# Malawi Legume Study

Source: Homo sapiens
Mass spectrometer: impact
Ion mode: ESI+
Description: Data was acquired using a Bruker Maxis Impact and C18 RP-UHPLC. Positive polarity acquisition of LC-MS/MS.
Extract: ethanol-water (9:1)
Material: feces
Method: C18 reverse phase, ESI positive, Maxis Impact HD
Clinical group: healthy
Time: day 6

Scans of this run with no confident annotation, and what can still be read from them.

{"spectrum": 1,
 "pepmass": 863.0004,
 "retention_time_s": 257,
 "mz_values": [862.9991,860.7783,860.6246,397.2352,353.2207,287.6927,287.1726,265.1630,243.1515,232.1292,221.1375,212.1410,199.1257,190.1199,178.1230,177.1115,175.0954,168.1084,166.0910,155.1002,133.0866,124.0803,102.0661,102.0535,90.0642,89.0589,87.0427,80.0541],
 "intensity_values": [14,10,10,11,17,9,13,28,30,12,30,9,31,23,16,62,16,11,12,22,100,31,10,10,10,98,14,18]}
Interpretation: By mass alone: 133.0866 C6H13O3+, 89.0589 C4H9O2+. No formula scored well. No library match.

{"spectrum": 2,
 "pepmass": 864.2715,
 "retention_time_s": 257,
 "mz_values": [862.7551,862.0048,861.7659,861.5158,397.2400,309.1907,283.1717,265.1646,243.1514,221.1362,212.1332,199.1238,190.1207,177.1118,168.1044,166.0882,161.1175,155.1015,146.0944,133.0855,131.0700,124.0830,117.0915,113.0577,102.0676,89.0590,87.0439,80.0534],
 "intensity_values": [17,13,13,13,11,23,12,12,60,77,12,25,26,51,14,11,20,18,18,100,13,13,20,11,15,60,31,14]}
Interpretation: By mass alone: 89.0590 C4H9O2+, 87.0439 C4H7O2+. No formula scored well. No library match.

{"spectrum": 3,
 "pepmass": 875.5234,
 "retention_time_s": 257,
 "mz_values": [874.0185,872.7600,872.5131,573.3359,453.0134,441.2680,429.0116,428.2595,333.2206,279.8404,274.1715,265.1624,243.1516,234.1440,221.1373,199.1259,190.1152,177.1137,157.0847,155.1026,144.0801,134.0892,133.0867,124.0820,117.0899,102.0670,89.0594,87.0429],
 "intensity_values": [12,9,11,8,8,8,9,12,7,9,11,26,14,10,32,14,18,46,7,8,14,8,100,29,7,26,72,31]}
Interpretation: By mass alone: 89.0594 C4H9O2+, 87.0429 C4H7O2+. No formula scored well. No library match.

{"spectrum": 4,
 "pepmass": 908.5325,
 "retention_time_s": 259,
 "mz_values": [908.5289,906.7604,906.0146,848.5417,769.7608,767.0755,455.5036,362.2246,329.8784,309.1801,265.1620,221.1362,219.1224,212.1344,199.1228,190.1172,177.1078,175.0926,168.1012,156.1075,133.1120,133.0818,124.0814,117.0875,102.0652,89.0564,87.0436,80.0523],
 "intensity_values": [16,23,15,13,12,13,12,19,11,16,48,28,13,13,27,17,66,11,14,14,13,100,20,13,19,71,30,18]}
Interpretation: Ion formula probably C48H78NO15+. This scan alone may not settle the call. Much of the strong signal is not assigned to this ion.

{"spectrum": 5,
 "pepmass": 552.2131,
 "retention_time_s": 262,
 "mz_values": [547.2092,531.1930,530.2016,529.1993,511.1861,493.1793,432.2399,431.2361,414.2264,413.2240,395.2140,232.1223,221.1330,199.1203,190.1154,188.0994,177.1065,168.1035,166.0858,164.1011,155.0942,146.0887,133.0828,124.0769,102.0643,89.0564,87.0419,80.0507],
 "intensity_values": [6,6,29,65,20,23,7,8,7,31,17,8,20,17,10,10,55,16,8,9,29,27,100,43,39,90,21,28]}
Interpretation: By mass alone: 124.0769 C7H10NO+, 80.0507 C5H6N+. No formula scored well. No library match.

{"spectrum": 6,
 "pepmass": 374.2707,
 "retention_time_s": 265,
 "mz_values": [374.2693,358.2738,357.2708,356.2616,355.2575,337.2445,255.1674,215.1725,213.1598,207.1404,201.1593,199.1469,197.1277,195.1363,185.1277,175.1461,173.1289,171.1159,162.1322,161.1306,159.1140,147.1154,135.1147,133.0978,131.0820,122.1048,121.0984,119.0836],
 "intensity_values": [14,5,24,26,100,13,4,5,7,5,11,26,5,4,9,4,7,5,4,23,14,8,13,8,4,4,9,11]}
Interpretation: The ion is C23H36NO3+. This scan alone may not settle the call. Much of the strong signal is not assigned to this ion.

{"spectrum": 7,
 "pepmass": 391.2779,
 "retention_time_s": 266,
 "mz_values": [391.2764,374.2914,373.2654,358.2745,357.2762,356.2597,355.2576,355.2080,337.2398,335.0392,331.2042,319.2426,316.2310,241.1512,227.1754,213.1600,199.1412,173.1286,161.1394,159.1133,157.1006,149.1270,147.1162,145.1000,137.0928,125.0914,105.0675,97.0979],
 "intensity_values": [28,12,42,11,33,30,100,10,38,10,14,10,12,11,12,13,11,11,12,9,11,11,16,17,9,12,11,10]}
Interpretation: Neutral losses: H2O to 373.2654, 2 H2O to 355.2576. By mass alone: 161.1394 C6H17N4O+. No formula scored well. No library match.

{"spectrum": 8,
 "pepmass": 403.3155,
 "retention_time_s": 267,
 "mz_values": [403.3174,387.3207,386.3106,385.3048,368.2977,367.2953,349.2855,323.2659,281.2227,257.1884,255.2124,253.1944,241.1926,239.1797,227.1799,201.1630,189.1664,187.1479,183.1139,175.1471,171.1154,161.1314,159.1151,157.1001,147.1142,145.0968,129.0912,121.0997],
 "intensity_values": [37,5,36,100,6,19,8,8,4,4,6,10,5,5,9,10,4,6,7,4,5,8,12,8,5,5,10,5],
 "assignment": ["precursor","","","C21H41N2O4+ (H2O lost)","","C21H39N2O3+ (2 H2O lost)","C21H37N2O2+ (3 H2O lost)","","","C18H25O+","C19H27+","","C13H25N2O2+","","","C15H21+","","C14H19+","C9H15N2O2+","C13H19+","","C12H17+","","C12H13+","","C6H13N2O2+","C7H13O2+",""]}
Interpretation: Ion formula probably C21H43N2O5+. This scan alone may not settle the call. (p = 0.71)
